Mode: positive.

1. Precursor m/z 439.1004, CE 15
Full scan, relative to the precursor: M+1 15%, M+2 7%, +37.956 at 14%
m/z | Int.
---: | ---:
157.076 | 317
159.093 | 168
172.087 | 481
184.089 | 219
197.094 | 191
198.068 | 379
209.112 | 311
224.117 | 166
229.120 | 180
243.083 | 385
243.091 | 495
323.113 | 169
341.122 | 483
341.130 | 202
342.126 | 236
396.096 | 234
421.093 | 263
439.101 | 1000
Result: Ion formula C17H20N4O8P+; adduct and structure open. A better scan would help confirm this. Retention time: 465 s.

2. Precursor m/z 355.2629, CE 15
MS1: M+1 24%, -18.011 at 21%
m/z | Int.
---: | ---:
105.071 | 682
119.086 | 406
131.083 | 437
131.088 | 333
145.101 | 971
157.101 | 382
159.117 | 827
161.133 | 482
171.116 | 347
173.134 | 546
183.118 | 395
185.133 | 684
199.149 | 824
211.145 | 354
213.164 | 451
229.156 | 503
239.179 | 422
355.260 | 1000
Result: By mass alone: 161.133 C12H17+, 159.117 C12H15+, 145.101 C11H13+, 119.086 C9H11+. Retention time: 501 s.

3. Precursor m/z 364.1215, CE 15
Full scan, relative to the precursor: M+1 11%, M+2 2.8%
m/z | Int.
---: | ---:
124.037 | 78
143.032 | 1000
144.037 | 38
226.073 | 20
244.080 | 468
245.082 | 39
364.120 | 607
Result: Formula candidates: C12H23NNaO10+ 0.45. Retention time: 526 s.

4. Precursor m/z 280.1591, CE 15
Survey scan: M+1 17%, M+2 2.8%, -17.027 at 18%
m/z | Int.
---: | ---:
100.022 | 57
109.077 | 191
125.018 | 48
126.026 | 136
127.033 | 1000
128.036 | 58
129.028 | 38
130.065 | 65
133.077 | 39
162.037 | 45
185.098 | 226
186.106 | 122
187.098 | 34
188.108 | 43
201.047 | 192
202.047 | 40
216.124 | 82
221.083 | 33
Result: By mass alone: 130.065 C9H8N+, 109.077 C6H9N2+. Formula candidates: C13H22N5S+ 0.20. Retention time: 536 s.

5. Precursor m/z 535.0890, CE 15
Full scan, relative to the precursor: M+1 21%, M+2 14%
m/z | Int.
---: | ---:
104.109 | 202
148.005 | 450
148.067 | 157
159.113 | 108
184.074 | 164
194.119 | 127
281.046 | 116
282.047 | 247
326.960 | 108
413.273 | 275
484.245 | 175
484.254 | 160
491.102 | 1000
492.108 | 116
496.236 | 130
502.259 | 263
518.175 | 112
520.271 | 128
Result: Losses from the precursor: CO2 to 491.102. By mass alone: 159.113 C7H15N2O2+. Retention time: 545 s.

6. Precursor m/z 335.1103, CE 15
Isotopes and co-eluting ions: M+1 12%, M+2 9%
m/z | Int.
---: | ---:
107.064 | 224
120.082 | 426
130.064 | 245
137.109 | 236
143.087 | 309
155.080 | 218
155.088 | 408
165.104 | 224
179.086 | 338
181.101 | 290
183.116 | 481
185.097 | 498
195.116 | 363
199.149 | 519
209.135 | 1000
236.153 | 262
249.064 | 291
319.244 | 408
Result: By mass alone: 120.082 C8H10N+. Retention time: 549 s.

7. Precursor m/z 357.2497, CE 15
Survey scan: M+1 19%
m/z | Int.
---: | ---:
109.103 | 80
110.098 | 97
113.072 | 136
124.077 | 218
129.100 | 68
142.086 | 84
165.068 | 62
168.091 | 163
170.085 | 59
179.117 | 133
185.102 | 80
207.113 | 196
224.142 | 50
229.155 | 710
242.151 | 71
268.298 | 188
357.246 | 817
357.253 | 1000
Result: By mass alone: 113.072 C5H9N2O+. Retention time: 550 s.

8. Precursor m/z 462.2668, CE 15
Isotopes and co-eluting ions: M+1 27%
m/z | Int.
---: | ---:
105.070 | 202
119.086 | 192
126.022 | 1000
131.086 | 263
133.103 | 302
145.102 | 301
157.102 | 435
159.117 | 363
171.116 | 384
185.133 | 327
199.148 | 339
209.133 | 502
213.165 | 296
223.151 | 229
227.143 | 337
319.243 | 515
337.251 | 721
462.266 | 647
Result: By mass alone: 157.102 C12H13+, 145.102 C11H13+, 131.086 C10H11+, 119.086 C9H11+, 105.070 C8H9+. Retention time: 554 s.

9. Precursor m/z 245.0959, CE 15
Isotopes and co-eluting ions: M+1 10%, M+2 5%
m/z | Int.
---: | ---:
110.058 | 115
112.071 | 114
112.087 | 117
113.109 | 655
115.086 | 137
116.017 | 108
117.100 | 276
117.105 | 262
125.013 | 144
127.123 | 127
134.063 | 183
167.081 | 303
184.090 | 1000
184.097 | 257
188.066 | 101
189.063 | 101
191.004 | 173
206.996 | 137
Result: Unassigned. Retention time: 562 s.

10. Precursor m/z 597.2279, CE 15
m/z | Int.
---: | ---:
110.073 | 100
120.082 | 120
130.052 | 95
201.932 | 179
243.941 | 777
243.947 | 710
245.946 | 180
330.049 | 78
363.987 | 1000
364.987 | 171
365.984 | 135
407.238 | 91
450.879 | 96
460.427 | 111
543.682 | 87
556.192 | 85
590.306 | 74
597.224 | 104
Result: By mass alone: 120.082 C8H10N+. The spectrum may be mixed. Retention time: 565 s.

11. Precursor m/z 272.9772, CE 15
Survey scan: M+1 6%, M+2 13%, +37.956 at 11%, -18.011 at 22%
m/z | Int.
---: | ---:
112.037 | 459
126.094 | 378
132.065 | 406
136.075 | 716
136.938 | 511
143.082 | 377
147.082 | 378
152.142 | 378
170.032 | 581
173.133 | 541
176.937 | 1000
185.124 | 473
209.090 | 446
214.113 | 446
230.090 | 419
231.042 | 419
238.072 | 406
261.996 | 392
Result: Not annotated. Retention time: 570 s.

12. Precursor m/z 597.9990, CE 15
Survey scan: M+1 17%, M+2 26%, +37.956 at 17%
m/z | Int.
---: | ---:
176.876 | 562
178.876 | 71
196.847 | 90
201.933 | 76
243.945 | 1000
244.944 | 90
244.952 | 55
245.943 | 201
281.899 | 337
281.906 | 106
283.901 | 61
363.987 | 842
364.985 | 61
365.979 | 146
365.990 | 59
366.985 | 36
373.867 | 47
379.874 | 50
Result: Reads as inorganic or metal-containing ion. Estimated probability 0.80. Retention time: 572 s.

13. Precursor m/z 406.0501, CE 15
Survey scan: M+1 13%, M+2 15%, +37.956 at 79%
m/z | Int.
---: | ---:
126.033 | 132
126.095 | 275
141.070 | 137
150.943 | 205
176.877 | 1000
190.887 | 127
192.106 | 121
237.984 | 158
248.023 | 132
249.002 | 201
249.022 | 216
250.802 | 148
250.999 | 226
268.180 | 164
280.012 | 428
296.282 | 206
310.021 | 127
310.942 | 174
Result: By mass alone: 141.070 C11H9+. Retention time: 579 s.

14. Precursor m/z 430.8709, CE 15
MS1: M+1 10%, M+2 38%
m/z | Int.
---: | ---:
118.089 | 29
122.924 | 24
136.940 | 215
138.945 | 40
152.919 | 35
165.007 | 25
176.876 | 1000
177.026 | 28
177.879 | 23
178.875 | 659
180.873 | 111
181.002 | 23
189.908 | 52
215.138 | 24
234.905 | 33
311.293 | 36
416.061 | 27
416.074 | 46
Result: Reads as inorganic or metal-containing ion. Estimated probability 0.80. Retention time: 601 s.

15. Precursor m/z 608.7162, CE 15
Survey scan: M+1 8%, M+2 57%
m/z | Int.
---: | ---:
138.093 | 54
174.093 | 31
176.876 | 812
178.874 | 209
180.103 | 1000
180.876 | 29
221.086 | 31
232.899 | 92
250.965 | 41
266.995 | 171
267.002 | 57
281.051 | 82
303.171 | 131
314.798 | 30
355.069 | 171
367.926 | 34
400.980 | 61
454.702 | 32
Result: Reads as inorganic or metal-containing ion. A better scan would help confirm this. Estimated probability 0.78. Retention time: 605 s.

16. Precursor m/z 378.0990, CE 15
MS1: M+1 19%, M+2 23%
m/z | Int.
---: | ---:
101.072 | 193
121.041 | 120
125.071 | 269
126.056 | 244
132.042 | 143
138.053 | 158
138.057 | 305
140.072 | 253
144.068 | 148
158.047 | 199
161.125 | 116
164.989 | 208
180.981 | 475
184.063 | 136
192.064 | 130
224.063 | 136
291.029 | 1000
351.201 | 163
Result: By mass alone: 158.047 C7H4N5+, 126.056 C6H8NO2+, 101.072 C4H9N2O+. Retention time: 614 s.

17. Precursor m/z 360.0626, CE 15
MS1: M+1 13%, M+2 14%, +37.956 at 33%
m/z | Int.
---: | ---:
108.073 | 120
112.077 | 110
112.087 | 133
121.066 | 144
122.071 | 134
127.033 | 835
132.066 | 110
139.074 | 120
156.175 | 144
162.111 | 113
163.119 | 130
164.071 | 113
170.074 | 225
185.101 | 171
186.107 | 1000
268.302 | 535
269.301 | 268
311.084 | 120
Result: By mass alone: 156.175 C10H22N+, 132.066 C5H10NO3+, 122.071 C6H8N3+. Retention time: 618 s.

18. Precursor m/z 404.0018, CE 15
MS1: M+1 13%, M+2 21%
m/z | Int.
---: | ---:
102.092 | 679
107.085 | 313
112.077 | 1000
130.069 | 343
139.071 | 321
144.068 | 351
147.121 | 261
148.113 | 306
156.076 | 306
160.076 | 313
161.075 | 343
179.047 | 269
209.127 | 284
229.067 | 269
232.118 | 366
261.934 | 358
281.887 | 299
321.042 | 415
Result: By mass alone: 148.113 C10H14N+, 102.092 C5H12NO+. Retention time: 635 s.

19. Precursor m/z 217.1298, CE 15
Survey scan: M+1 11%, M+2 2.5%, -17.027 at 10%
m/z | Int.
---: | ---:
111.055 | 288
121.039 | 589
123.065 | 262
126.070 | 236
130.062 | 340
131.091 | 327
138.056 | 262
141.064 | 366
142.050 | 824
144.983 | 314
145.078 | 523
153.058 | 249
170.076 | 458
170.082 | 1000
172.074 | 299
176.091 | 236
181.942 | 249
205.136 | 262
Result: By mass alone: 170.082 C8H12NO3+, 142.050 C6H8NO3+. Retention time: 639 s.

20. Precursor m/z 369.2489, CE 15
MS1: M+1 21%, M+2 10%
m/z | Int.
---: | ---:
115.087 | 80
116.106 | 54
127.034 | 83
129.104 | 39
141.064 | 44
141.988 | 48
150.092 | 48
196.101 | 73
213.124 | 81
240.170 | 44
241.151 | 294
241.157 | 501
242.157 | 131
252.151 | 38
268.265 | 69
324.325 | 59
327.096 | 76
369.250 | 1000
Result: By mass alone: 150.092 C9H12NO+, 115.087 C5H11N2O+. Retention time: 640 s.

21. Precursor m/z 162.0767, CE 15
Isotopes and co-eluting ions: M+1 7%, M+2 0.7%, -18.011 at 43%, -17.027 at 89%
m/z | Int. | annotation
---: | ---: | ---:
102.092 | 1000 | 
105.040 | 102 | 
118.088 | 190 | 
119.060 | 131 | 
119.087 | 234 | 
148.062 | 175 | C5H10NO4+ (CH2 lost)
Result: Best ion formula, uncertain: C6H12NO4+. A better scan would help confirm this. Estimated probability 0.89. Retention time: 664 s.

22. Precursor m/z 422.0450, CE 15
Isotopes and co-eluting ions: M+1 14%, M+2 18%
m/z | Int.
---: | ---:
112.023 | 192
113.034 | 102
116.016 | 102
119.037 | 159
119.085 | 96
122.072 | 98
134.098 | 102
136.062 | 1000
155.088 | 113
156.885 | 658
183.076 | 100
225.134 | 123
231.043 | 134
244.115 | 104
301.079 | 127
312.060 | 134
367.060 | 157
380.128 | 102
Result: By mass alone: 136.062 C5H6N5+, 122.072 C6H8N3+. Retention time: 670 s.

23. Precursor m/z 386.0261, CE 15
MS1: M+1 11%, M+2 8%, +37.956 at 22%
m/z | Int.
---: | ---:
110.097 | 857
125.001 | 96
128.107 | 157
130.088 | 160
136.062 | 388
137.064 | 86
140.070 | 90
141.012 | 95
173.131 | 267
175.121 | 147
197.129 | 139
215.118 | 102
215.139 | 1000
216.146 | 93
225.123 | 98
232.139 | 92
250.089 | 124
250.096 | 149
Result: Ion formula C10H14KN5O7P+; adduct and structure open. This ion alone may not settle the call. Some main peaks are unassigned, so the spectrum may be mixed. Retention time: 673 s.

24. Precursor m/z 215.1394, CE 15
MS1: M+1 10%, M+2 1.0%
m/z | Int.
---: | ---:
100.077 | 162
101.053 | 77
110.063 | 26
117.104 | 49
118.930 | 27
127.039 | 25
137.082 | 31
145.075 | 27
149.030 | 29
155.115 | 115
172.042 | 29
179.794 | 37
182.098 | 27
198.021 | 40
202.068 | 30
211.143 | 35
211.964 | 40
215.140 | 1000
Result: By mass alone: 100.077 C5H10NO+. Retention time: 675 s.

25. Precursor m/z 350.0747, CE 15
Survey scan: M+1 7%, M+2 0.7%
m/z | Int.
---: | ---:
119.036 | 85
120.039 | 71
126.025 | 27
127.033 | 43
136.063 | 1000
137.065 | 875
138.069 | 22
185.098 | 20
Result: By mass alone: 136.063 C5H6N5+, 119.036 C5H3N4+. Retention time: 676 s.

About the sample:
Mass spectrometer: Waters SYNAPT G2-S
